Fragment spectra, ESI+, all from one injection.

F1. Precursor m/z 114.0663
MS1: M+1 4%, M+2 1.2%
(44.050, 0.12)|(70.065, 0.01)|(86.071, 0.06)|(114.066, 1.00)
C4H8N3O+; most likely C4H7N3O as [M+H]+. No structure assigned. Eluted at 7.9 min. Collision energy 35.
Chance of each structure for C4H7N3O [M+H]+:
Creatinine, CN1CC(=O)NC1=N (30%)
not listed (70%)
Peaks:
114.066 C4H8N3O+ precursor
86.071 C3H8N3+ (loss of CO)
44.050 C2H6N+ (loss of C2H2N2O)

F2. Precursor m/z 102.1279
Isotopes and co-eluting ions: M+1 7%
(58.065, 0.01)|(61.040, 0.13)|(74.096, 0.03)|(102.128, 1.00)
The ion is C6H16N+. Eluted at 7.9 min. Collision energy 35.

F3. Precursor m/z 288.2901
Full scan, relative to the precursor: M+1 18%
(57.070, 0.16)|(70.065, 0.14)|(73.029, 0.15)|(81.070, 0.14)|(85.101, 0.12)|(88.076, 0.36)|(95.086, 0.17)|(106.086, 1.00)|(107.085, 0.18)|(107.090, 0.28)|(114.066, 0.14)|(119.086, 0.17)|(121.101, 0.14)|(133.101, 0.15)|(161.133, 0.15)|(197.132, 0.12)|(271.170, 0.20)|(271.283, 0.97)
The ion is C17H38NO2+. Eluted at 7.9 min. Collision energy 35.

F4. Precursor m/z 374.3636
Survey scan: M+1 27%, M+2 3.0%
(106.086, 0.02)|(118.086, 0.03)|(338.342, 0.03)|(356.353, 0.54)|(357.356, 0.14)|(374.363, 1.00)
Tentatively 1-[bis(2-hydroxyethyl)amino]octadecan-2-ol, CCCCCCCCCCCCCCCCC(O)CN(CCO)CCO or a related isomer (C22H47NO3, [M+H]+). Eluted at 7.9 min. Collision energy 35.
Chance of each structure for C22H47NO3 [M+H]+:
1-[bis(2-hydroxyethyl)amino]octadecan-2-ol, CCCCCCCCCCCCCCCCC(O)CN(CCO)CCO (66%)
not listed (34%)
Peaks:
374.363 C22H48NO3+ precursor
356.353 C22H46NO2+ (loss of H2O)
338.342 C22H44NO+ (loss of 2 H2O)
118.086 C5H12NO2+
106.086 C4H12NO2+

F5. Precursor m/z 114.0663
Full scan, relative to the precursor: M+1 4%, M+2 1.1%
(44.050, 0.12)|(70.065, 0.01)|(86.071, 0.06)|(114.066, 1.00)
C4H8N3O+; most likely C4H7N3O as [M+H]+. No structure assigned. Eluted at 7.9 min. Collision energy 35.
Chance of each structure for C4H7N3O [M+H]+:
Creatinine, CN1CC(=O)NC1=N (30%)
not listed (70%)
Peaks:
114.066 C4H8N3O+ precursor
86.071 C3H8N3+ (loss of CO)
44.050 C2H6N+ (loss of C2H2N2O)

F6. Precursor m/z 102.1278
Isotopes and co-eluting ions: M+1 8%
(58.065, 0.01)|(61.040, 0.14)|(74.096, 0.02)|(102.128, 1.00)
The ion is C6H16N+. Eluted at 7.9 min. Collision energy 35.

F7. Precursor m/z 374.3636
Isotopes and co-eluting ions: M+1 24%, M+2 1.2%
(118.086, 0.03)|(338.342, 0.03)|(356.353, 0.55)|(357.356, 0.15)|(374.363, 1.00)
Tentatively 1-[bis(2-hydroxyethyl)amino]octadecan-2-ol, CCCCCCCCCCCCCCCCC(O)CN(CCO)CCO or a related isomer (C22H47NO3, [M+H]+). Eluted at 7.9 min. Collision energy 35.
Chance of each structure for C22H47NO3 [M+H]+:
1-[bis(2-hydroxyethyl)amino]octadecan-2-ol, CCCCCCCCCCCCCCCCC(O)CN(CCO)CCO (66%)
not listed (34%)
Peaks:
374.363 C22H48NO3+ precursor
356.353 C22H46NO2+ (loss of H2O)
338.342 C22H44NO+ (loss of 2 H2O)
118.086 C5H12NO2+

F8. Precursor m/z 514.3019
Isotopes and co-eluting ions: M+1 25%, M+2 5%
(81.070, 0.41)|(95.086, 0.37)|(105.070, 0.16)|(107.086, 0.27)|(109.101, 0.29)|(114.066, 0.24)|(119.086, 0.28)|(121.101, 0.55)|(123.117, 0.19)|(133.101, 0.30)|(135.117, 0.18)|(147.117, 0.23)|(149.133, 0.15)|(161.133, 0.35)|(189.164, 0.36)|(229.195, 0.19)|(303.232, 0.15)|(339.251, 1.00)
Fragments with one fitting formula: 161.133 C12H17+, 149.133 C11H17+, 147.117 C11H15+, 135.117 C10H15+, 133.101 C10H13+, 123.117 C9H15+, 121.101 C9H13+, 119.086 C9H11+, 114.066 C4H8N3O+, 109.101 C8H13+, 107.086 C8H11+, 105.070 C8H9+, 95.086 C7H11+, 81.070 C6H9+. No confident formula. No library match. Eluted at 7.9 min. Collision energy 35.

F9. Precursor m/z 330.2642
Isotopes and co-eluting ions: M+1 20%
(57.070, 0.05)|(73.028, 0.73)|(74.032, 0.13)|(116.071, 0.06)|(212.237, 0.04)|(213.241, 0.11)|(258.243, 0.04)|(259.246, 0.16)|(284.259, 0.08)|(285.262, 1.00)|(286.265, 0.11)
The ion is C18H36NO4+. A better scan would help confirm this. Much of the strong signal is not assigned to this ion. Eluted at 7.9 min. Collision energy 35.

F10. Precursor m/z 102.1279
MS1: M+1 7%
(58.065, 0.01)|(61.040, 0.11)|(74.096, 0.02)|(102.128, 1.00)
The ion is C6H16N+. Eluted at 7.9 min. Collision energy 35.

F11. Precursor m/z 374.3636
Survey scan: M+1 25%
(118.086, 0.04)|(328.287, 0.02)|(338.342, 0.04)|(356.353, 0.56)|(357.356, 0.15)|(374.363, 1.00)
Tentatively 1-[bis(2-hydroxyethyl)amino]octadecan-2-ol, CCCCCCCCCCCCCCCCC(O)CN(CCO)CCO or a related isomer (C22H47NO3, [M+H]+). Eluted at 7.9 min. Collision energy 35.
Chance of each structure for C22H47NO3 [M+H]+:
1-[bis(2-hydroxyethyl)amino]octadecan-2-ol, CCCCCCCCCCCCCCCCC(O)CN(CCO)CCO (66%)
not listed (34%)
Peaks:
374.363 C22H48NO3+ precursor
356.353 C22H46NO2+ (loss of H2O)
338.342 C22H44NO+ (loss of 2 H2O)
118.086 C5H12NO2+

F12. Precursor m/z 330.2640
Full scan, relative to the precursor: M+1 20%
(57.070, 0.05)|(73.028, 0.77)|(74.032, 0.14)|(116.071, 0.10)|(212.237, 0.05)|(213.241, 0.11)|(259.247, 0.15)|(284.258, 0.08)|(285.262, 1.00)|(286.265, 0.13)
The ion is C18H36NO4+. A better scan would help confirm this. Much of the strong signal is not assigned to this ion. Eluted at 8.0 min. Collision energy 35.

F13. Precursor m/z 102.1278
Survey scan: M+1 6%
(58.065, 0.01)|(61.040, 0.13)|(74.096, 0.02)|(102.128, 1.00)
The ion is C6H16N+. Eluted at 8.0 min. Collision energy 35.

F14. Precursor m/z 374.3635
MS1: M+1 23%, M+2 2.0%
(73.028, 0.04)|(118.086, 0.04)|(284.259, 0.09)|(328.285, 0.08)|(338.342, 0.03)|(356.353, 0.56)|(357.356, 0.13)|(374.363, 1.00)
Tentatively 1-[bis(2-hydroxyethyl)amino]octadecan-2-ol, CCCCCCCCCCCCCCCCC(O)CN(CCO)CCO or a related isomer (C22H47NO3, [M+H]+). Eluted at 8.0 min. Collision energy 35.
Chance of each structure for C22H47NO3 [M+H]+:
1-[bis(2-hydroxyethyl)amino]octadecan-2-ol, CCCCCCCCCCCCCCCCC(O)CN(CCO)CCO (64%)
not listed (36%)
Peaks:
374.363 C22H48NO3+ precursor
356.353 C22H46NO2+ (loss of H2O)
338.342 C22H44NO+ (loss of 2 H2O)
118.086 C5H12NO2+
73.028 C3H5O2+

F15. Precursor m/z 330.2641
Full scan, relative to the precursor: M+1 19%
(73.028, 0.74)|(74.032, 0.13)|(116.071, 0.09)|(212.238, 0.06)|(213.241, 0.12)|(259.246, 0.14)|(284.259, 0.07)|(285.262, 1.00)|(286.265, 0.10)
The ion is C18H36NO4+. A better scan would help confirm this. Much of the strong signal is not assigned to this ion. Eluted at 8.0 min. Collision energy 35.

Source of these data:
Mass spectrometer: Thermo Orbitrap Exploris 480
Preparation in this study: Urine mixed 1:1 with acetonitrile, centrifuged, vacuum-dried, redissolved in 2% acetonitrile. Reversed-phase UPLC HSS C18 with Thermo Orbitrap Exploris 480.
Run type: pooled QC
Sample: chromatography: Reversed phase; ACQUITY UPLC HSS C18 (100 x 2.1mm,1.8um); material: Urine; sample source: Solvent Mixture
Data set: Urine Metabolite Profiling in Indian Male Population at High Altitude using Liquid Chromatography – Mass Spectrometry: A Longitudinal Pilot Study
